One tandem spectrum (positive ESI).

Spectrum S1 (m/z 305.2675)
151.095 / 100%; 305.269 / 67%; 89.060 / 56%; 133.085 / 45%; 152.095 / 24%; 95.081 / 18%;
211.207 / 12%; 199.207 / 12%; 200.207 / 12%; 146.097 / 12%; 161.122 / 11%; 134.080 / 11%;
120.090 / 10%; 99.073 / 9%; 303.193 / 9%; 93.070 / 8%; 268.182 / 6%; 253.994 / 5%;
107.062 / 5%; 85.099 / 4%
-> C17H37O4+; most likely C17H36O4 as [M+H]+. No structure assigned. RT 6.3 min.
Peak assignments: 93.070 C7H9+; 151.095 C6H15O4+; 211.207 C14H27O+ loss of C3H10O3; 305.269 precursor
Chance of each structure for C17H36O4 [M+H]+: 2-[2-(2-undecoxyethoxy)ethoxy]ethanol, CCCCCCCCCCCOCCOCCOCCO: 30%; 2-[2-[2-(3-methyldecoxy)ethoxy]ethoxy]ethanol, CCCCCCCC(C)CCOCCOCCOCCO: 6%; 2-[2-[2-(4-methyldecoxy)ethoxy]ethoxy]ethanol, CCCCCCC(C)CCCOCCOCCOCCO: 4%; 2-[2-[2-(2-methyldecoxy)ethoxy]ethoxy]ethanol, CCCCCCCCC(C)COCCOCCOCCO: 4%; 2-[2-[2-(7-methyldecoxy)ethoxy]ethoxy]ethanol, CCCC(C)CCCCCCOCCOCCOCCO: 3%; not listed: 53%

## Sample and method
Species: Homo sapiens
MS platform: maXis
Preparation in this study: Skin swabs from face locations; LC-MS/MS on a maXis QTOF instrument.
Run details: material: facial skin swab; time: day 1, 0 hours after first use; treatment: Colgate facial cleanser
Study: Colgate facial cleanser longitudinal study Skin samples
